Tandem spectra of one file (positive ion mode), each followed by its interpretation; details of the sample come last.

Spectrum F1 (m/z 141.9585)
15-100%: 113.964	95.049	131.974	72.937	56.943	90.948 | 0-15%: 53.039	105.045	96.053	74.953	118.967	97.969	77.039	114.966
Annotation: Likely inorganic or metal-containing ion. Eluted at 1.2 min.

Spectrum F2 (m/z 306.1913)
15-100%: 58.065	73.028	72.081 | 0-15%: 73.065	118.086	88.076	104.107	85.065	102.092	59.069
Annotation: Ranked ion formulas (unconfirmed): C14H28NO6+ (score 0.84, explains 96%). If C14H28NO6+: main product ions: 85.065 C5H9O+, 73.065 C4H9O+, 73.028 C3H5O2+. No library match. Eluted at 3.6 min.

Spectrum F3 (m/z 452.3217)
15-100%: 89.060 [C4H9O2+]	155.070 [C8H11O3+]	163.133 [C8H19O3+ (*OCCOCCOCCCC)]	145.122 [C8H17O2+ (*CCOCCOCCCC)]	57.070 [C4H9+ (*CCCC)]	217.107 [C10H17O5+]	107.070 [C4H11O3+] | 0-15%: 173.081 [C8H13O4+]	157.086 [C8H13O3+]	101.096 [C6H13O+ (*CCOCCCC)]	317.195	261.133	111.044 [C6H7O2+]	121.065 [C8H9O+]
Annotation: Likely Bis[2-(2-butoxyethoxy)ethyl] hexandioate, CCCCOCCOCCOC(=O)CCCCC(=O)OCCOCCOCCCC (C22H42O8, [M+NH4]+). Eluted at 4.6 min.
Ranked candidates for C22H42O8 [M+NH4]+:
Bis[2-(2-butoxyethoxy)ethyl] hexandioate, CCCCOCCOCCOC(=O)CCCCC(=O)OCCOCCOCCCC 71%
bis[2-(2-butoxyethoxy)ethyl] 2-propylpropanedioate, CCCCOCCOCCOC(=O)C(CCC)C(=O)OCCOCCOCCCC 3%
something else 26%

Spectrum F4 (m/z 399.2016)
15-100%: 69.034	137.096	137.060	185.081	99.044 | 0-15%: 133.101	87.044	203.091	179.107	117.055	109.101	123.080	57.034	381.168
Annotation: Ranked ion formulas (unconfirmed): C20H31O8+ (score 0.78, explains 93%); C21H27N4O4+ (score 0.21, explains 91%). The first would be C20H30O8 as [M+H]+. If C20H31O8+: fragments: 203.091 C9H15O5+, 185.081 C9H13O4+, 179.107 C11H15O2+, 137.096 C9H13O+, 137.060 C8H9O2+, 133.101 C10H13+, 123.080 C8H11O+, 117.055 C5H9O3+, 109.101 C8H13+, 99.044 C5H7O2+, 87.044 C4H7O2+, 69.034 C4H5O+, 57.034 C3H5O+. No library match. Eluted at 3.1 min.

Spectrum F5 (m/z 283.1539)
15-100%: 137.096 [C9H13O+]	109.101 [C8H13+] | 0-15%: 67.054 [C5H7+]	95.049 [C6H7O+]	138.099	133.101 [C10H13+]	95.085 [C7H11+]	110.104	81.070	109.065
Annotation: C15H23O5+; most likely C15H22O5 as [M+H]+. No structure assigned. Eluted at 2.8 min.

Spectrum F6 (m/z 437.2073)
15-100%: 243.149 [C15H19N2O+]	226.123 [C15H16NO+]	107.049 [C7H7O+]	419.184	175.087 [C10H11N2O+]	200.107 [C13H14NO+]	289.155 [C16H21N2O3+]	198.128 [C14H16N+] | 0-15%: 108.052	146.060 [C9H8NO+]	184.075 [C12H10NO+]	187.087 [C11H11N2O+]	221.092 [C11H13N2O3+]	233.093 [C12H13N2O3+]
Annotation: [M+H]+ of C25H28N2O5; a weak lead is 9-deoxy-seco-PF1233 B carboxylic acid, C=CC(C)(C)C1(CC(NC(=O)C(O)Cc2ccccc2)C(=O)O)C(=O)Nc2ccccc21 or something close to it. Class: Carboxylic acids and derivatives. Eluted at 3.3 min.
Ranked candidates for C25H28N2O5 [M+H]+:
9-deoxy-seco-PF1233 B carboxylic acid, C=CC(C)(C)C1(CC(NC(=O)C(O)Cc2ccccc2)C(=O)O)C(=O)Nc2ccccc21 26%
something else 74%

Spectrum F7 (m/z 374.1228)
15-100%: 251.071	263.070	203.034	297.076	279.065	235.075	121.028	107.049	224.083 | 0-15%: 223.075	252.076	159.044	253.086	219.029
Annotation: Likely metal adduct ion. Eluted at 2.6 min.

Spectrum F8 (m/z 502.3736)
15-100%: 89.060	121.065 [C8H9O+]	133.086	71.086 [C5H11+]	165.091 [C10H13O2+]	502.380	247.205 [C17H27O+]	85.101 [C6H13+]	291.232	57.070 [C4H9+] | 0-15%: 147.081 [C10H11O+]	87.044 [C4H7O2+]	149.096 [C10H13O+]	209.117 [C12H17O3+]
Annotation: [M+NH4]+ of C27H48O7; a weak lead is CCCCCCCCCc1ccc(OCCOCCOCCOCCOCCOCCO)cc1 or something close to it. Class: Benzene and substituted derivatives. Eluted at 5.2 min.
Ranked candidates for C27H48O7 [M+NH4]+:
CCCCCCC(C)(C)c1ccc(OCCOCCOCCOCCOCCOCCO)cc1 21%
CCCCCCCCCc1ccc(OCCOCCOCCOCCOCCOCCO)cc1 14%
something else 65%

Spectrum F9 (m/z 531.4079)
15-100%: 105.000 [C3H5O2S+]	71.086 [C5H11+]	57.070 [C4H9+]	73.028 [C3H5O2+]	85.101 [C6H13+] | 0-15%: 143.016 [C6H7O2S+]	69.070 [C5H9+]	97.101 [C7H13+]	123.011 [C3H7O3S+]	55.018 [C3H3O+]	83.086 [C6H11+]	77.006 [C2H5OS+]	111.117	89.006
Annotation: Likely CCCCCCCCCCCCOC(=O)CCSCCC(=O)OCCCCCCC(O)CCCCC or a close isomer (C30H58O5S, [M+H]+). Eluted at 6.2 min.
Ranked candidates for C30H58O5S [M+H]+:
Didodecyl 3,3'-sulphinylbispropionate, CCCCCCCCCCCCOC(=O)CC[S+]([O-])CCC(=O)OCCCCCCCCCCCC 30%
CCCCCCCCCCCCOC(=O)CCSCCC(=O)OCCCCCCC(O)CCCCC 5%
CCCCCCCCCCCCOC(=O)CCSCC(O)C(=O)OCCCCCCCCCCCC 4%
CC(C)CCCCCCCCCOC(=O)CC[S+]([O-])CCC(=O)OCCCCCCCCCC(C)C (in silico) 3%
CCCCCCCCCCCCOC(=O)CCSCCC(=O)OCCCCCCCCCCCCO (in silico) 3%
something else 55%

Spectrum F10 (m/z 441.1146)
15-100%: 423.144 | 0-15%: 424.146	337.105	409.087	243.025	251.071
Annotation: Ion formula probably C21H22NaO9+. Much of the strong signal is not assigned to this ion. Eluted at 2.6 min.

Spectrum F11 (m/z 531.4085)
15-100%: 105.001 [C3H5O2S+]	57.070 [C4H9+]	71.086 [C5H11+]	73.028 [C3H5O2+]	85.101 [C6H13+] | 0-15%: 69.070 [C5H9+]	97.101 [C7H13+]	55.018 [C3H3O+]	77.006 [C2H5OS+]	123.011 [C3H7O3S+]	143.016 [C6H7O2S+]	83.086 [C6H11+]	111.117	89.060
Annotation: Likely CCCCCCCCCCCCOC(=O)CCSCCC(=O)OCCCCCCC(O)CCCCC or a close isomer (C30H58O5S, [M+H]+). Class: Carboxylic acids and derivatives. Eluted at 6.6 min.
Ranked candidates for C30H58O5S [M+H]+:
Didodecyl 3,3'-sulphinylbispropionate, CCCCCCCCCCCCOC(=O)CC[S+]([O-])CCC(=O)OCCCCCCCCCCCC 30%
CCCCCCCCCCCCOC(=O)CCSCCC(=O)OCCCCCCC(O)CCCCC 5%
CCCCCCCCCCCCOC(=O)CCSCC(O)C(=O)OCCCCCCCCCCCC 4%
CC(C)CCCCCCCCCOC(=O)CC[S+]([O-])CCC(=O)OCCCCCCCCCC(C)C (in silico) 3%
CCCCCCCCCCCCOC(=O)CCSCCC(=O)OCCCCCCCCCCCCO (in silico) 3%
something else 55%

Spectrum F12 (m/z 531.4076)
15-100%: 105.001 [C3H5O2S+]	71.086 [C5H11+]	57.070 [C4H9+]	73.028 [C3H5O2+]	85.101 [C6H13+] | 0-15%: 143.016 [C6H7O2S+]	69.070 [C5H9+]	97.101 [C7H13+]	77.006 [C2H5OS+]	55.018 [C3H3O+]	123.011 [C3H7O3S+]	111.117 [C8H15+]	89.006	83.086
Annotation: Likely CCCCCCCCCCCCOC(=O)CCSCCC(=O)OCCCCCCC(O)CCCCC or a close isomer (C30H58O5S, [M+H]+). Class: Carboxylic acids and derivatives. Eluted at 6.1 min.
Ranked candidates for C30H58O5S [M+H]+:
Didodecyl 3,3'-sulphinylbispropionate, CCCCCCCCCCCCOC(=O)CC[S+]([O-])CCC(=O)OCCCCCCCCCCCC 30%
CCCCCCCCCCCCOC(=O)CCSCCC(=O)OCCCCCCC(O)CCCCC 5%
CCCCCCCCCCCCOC(=O)CCSCC(O)C(=O)OCCCCCCCCCCCC 4%
CC(C)CCCCCCCCCOC(=O)CC[S+]([O-])CCC(=O)OCCCCCCCCCC(C)C (in silico) 3%
CCCCCCCCCCCCOC(=O)CCSCCC(=O)OCCCCCCCCCCCCO (in silico) 3%
something else 55%

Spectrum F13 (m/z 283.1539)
15-100%: 137.096 [C9H13O+]	109.101 [C8H13+] | 0-15%: 67.054 [C5H7+]	95.049 [C6H7O+]	95.086 [C7H11+]	138.099	251.070	81.070 [C6H9+]	133.101	109.065	223.075	110.105	107.086	119.085
Annotation: C15H23O5+; most likely C15H22O5 as [M+H]+. No structure assigned. Eluted at 3.6 min.

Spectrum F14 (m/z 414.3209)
15-100%: 121.065 [C8H9O+]	89.060	165.091 [C10H13O2+]	71.086 [C5H11+]	133.086	85.101 [C6H13+]	271.154 [C14H23O5+]	57.070 [C4H9+] | 0-15%: 209.117 [C12H17O3+]	147.081 [C10H11O+]	247.206	291.231	177.112	93.070 [C7H9+]
Annotation: [M+NH4]+ of C23H40O5; a weak lead is nonoxynol 4, CCCCCCCCCc1ccc(OCCOCCOCCOCCO)cc1 or something close to it. Eluted at 5.1 min.
Ranked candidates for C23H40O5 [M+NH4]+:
CCCCCCC(C)(C)c1ccc(OCCOCCOCCOCCO)cc1 30%
nonoxynol 4, CCCCCCCCCc1ccc(OCCOCCOCCOCCO)cc1 15%
something else 55%

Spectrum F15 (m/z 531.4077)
15-100%: 105.001 [C3H5O2S+]	57.070 [C4H9+]	71.086 [C5H11+]	73.028 [C3H5O2+]	85.101 [C6H13+] | 0-15%: 143.016 [C6H7O2S+]	69.070 [C5H9+]	97.101 [C7H13+]	77.006 [C2H5OS+]	55.018 [C3H3O+]	123.011 [C3H7O3S+]	83.086	89.006	111.117
Annotation: Likely CCCCCCCCCCCCOC(=O)CCSCCC(=O)OCCCCCCC(O)CCCCC or a close isomer (C30H58O5S, [M+H]+). Class: Carboxylic acids and derivatives. Eluted at 6.1 min.
Ranked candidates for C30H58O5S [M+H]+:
Didodecyl 3,3'-sulphinylbispropionate, CCCCCCCCCCCCOC(=O)CC[S+]([O-])CCC(=O)OCCCCCCCCCCCC 30%
CCCCCCCCCCCCOC(=O)CCSCCC(=O)OCCCCCCC(O)CCCCC 5%
CCCCCCCCCCCCOC(=O)CCSCC(O)C(=O)OCCCCCCCCCCCC 4%
CC(C)CCCCCCCCCOC(=O)CC[S+]([O-])CCC(=O)OCCCCCCCCCC(C)C (in silico) 3%
CCCCCCCCCCCCOC(=O)CCSCCC(=O)OCCCCCCCCCCCCO (in silico) 3%
something else 55%

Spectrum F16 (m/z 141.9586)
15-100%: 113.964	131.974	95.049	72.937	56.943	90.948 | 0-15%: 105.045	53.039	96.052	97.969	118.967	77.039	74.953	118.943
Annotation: Likely inorganic or metal-containing ion. Eluted at 1.0 min.

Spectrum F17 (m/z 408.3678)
15-100%: 89.060	133.086	71.086 [C5H11+]	57.070 [C4H9+]	85.101 [C6H13+] | 0-15%: 195.123 [C8H19O5+]	107.070 [C4H11O3+]	177.112	151.097	73.065	83.085	59.945	99.117
Annotation: [M+NH4]+ of C22H46O5; a weak lead is 2-[2-[2-(2-tetradecoxyethoxy)ethoxy]ethoxy]ethanol, CCCCCCCCCCCCCCOCCOCCOCCOCCO or something close to it. Class: Organooxygen compounds. Eluted at 6.0 min.
Ranked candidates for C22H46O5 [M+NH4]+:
2-[2-[2-(2-tetradecoxyethoxy)ethoxy]ethoxy]ethanol, CCCCCCCCCCCCCCOCCOCCOCCOCCO 62%
something else 38%

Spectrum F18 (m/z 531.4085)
15-100%: 105.001 [C3H5O2S+]	57.070 [C4H9+]	71.086 [C5H11+]	73.028 [C3H5O2+]	85.101 [C6H13+] | 0-15%: 143.016 [C6H7O2S+]	97.101 [C7H13+]	69.070 [C5H9+]	55.018 [C3H3O+]	83.085 [C6H11+]	77.006 [C2H5OS+]	123.011 [C3H7O3S+]	89.005	89.060
Annotation: Likely CCCCCCCCCCCCOC(=O)CCSCCC(=O)OCCCCCCC(O)CCCCC or a close isomer (C30H58O5S, [M+H]+). Class: Carboxylic acids and derivatives. Eluted at 6.4 min.
Ranked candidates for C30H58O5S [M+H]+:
Didodecyl 3,3'-sulphinylbispropionate, CCCCCCCCCCCCOC(=O)CC[S+]([O-])CCC(=O)OCCCCCCCCCCCC 30%
CCCCCCCCCCCCOC(=O)CCSCCC(=O)OCCCCCCC(O)CCCCC 5%
CCCCCCCCCCCCOC(=O)CCSCC(O)C(=O)OCCCCCCCCCCCC 4%
CC(C)CCCCCCCCCOC(=O)CC[S+]([O-])CCC(=O)OCCCCCCCCCC(C)C (in silico) 3%
CCCCCCCCCCCCOC(=O)CCSCCC(=O)OCCCCCCCCCCCCO (in silico) 3%
something else 55%

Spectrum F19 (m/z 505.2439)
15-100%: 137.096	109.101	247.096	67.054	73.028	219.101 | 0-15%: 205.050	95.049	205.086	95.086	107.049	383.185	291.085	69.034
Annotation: Ranked ion formulas (unconfirmed): C27H37O9+ (score 0.55, explains 97%). The first would be C27H36O9 as [M+H]+. If C27H37O9+: peaks explained: 383.185 C23H27O5+, 291.085 C15H15O6+, 247.096 C14H15O4+, 219.101 C13H15O3+, 205.086 C12H13O3+, 205.050 C11H9O4+, 137.096 C9H13O+, 109.101 C8H13+, 107.049 C7H7O+, 95.086 C7H11+, 95.049 C6H7O+, 73.028 C3H5O2+, 69.034 C4H5O+, 67.054 C5H7+. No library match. Eluted at 3.4 min.

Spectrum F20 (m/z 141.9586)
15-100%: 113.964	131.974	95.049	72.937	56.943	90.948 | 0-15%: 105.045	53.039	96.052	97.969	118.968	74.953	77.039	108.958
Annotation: Likely inorganic or metal-containing ion. Eluted at 1.2 min.

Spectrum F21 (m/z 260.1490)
15-100%: 70.065 [C4H8N+]	73.065 [C4H9O+]	242.211	83.049 [C5H7O+]	82.065 [C5H8N+]	56.050 [C3H6N+]	59.049 [C3H7O+]	142.123 [C8H16NO+] | 0-15%: 98.060 [C5H8NO+]	116.107 [C6H14NO+]	69.034 [C4H5O+]	96.081 [C6H10N+]	95.049 [C6H7O+]	55.055 [C4H7+]
Annotation: Ion formula probably C12H22NO5+. Eluted at 1.7 min.

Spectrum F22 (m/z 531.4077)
15-100%: 105.001 [C3H5O2S+]	143.016 [C6H7O2S+]	57.070 [C4H9+]	71.086 [C5H11+]	73.028 [C3H5O2+]	55.018 [C3H3O+]	85.101 [C6H13+]	89.006 [C3H5OS+]	115.021 [C5H7OS+] | 0-15%: 97.101 [C7H13+]	69.070 [C5H9+]	77.006 [C2H5OS+]	123.011 [C3H7O3S+]	111.117
Annotation: C30H59O5S+; most likely C30H58O5S as [M+H]+. No structure assigned. Class: Carboxylic acids and derivatives. Eluted at 5.7 min.
Ranked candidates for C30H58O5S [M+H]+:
Didodecyl 3,3'-sulphinylbispropionate, CCCCCCCCCCCCOC(=O)CC[S+]([O-])CCC(=O)OCCCCCCCCCCCC 30%
CCCCCCCCCCCCOC(=O)CCSCCC(=O)OCCCCCCCCCCCCO (in silico) 4%
something else 66%

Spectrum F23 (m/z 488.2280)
15-100%: 164.071 [C9H10NO2+]	69.034 [C4H5O+]	219.138 [C14H19O2+]	146.060 [C9H8NO+]	151.112 [C10H15O+]	240.102 [C15H14NO2+]	488.228 [C26H34NO8+ (precursor)]	320.113 [C16H18NO6+]	149.096 [C10H13O+]	95.049 [C6H7O+]	229.123 [C15H17O2+]	135.081 [C9H11O+]	109.065 [C7H9O+]	302.102 [C16H16NO5+]
Annotation: Ion formula probably C26H34NO8+. Eluted at 3.2 min.

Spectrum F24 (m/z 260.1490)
15-100%: 70.065 [C4H8N+]	73.065 [C4H9O+]	83.049 [C5H7O+]	116.107 [C6H14NO+]	82.065 [C5H8N+]	56.050 [C3H6N+]	59.049 [C3H7O+]	98.060 [C5H8NO+] | 0-15%: 242.211	73.028 [C3H5O2+]	114.091 [C6H12NO+]	69.034 [C4H5O+]	84.081 [C5H10N+]	142.123 [C8H16NO+]
Annotation: Ion formula probably C12H22NO5+. Eluted at 1.6 min.

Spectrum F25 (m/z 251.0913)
15-100%: 233.081 [C13H13O4+]	251.091 [C13H15O5+ (precursor)] | 0-15%: 223.075	234.084
Annotation: [M+H]+ of C13H14O5; a weak lead is Citrinin, CC1=c2c(C)c(O)c(C(=O)O)c(O)c2=COC1C or something close to it. Eluted at 3.2 min.
Ranked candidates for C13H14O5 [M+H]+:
Citrinin, CC1=C2C(=COC(C)C2C)C(=O)C(C(=O)O)=C1O 60%
something else 40%

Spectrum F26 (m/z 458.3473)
15-100%: 89.060	121.065 [C8H9O+]	165.091 [C10H13O2+]	133.086	458.353 [C25H48NO6+ (precursor)]	71.086 [C5H11+]	85.101 [C6H13+]	247.205 [C17H27O+] | 0-15%: 57.070 [C4H9+]	209.117 [C12H17O3+]	147.081 [C10H11O+]	291.231	315.181 [C16H27O6+]	149.096 [C10H13O+]
Annotation: [M+NH4]+ of C25H44O6; a weak lead is CCCCCCCCCc1ccc(OCCOCCOCCOCCOCCO)cc1 or something close to it. Eluted at 5.2 min.
Ranked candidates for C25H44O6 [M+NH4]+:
CCCCCCCCCc1ccc(OCCOCCOCCOCCOCCO)cc1 17%
CCCCCCC(C)(C)c1ccc(OCCOCCOCCOCCOCCO)cc1 13%
something else 70%

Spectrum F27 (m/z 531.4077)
15-100%: 105.001 [C3H5O2S+]	143.016 [C6H7O2S+]	57.070 [C4H9+]	71.086 [C5H11+]	73.028 [C3H5O2+]	85.101 [C6H13+]	55.018 [C3H3O+] | 0-15%: 89.006 [C3H5OS+]	115.021 [C5H7OS+]	69.070 [C5H9+]	97.101 [C7H13+]	123.011 [C3H7O3S+]	77.006 [C2H5OS+]	83.086
Annotation: C30H59O5S+; most likely C30H58O5S as [M+H]+. No structure assigned. Class: Carboxylic acids and derivatives. Eluted at 5.8 min.
Ranked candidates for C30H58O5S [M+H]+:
Didodecyl 3,3'-sulphinylbispropionate, CCCCCCCCCCCCOC(=O)CC[S+]([O-])CCC(=O)OCCCCCCCCCCCC 30%
CCCCCCCCCCCCOC(=O)CCSCCC(=O)OCCCCCCCCCCCCO (in silico) 4%
something else 66%

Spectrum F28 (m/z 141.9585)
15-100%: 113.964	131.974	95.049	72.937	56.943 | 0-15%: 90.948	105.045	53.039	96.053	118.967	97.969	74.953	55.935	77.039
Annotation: Likely inorganic or metal-containing ion. Eluted at 0.9 min.

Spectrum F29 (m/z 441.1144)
15-100%: 423.144	337.104 [C18H18NaO5+]	243.026 [C11H8NaO5+]	409.089 [C20H18NaO8+] | 0-15%: 294.086 [C16H15NaO4+•]	149.096 [C10H13O+]	107.049 [C7H7O+]	424.146	378.072	215.032 [C10H8NaO4+]	275.052 [C12H12NaO6+]	217.046 [C10H10NaO4+]	108.052	365.096
Annotation: Ion formula probably C21H22NaO9+. Eluted at 2.5 min.

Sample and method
Source: Aspergillus sp.
Acquired on: LTQ Orbitrap XL
Genome: JAGMTT000000000
Strain: MEXU 27854
Title: Acapulco Bay Aspergillus sp ACA9 for publication
MassIVE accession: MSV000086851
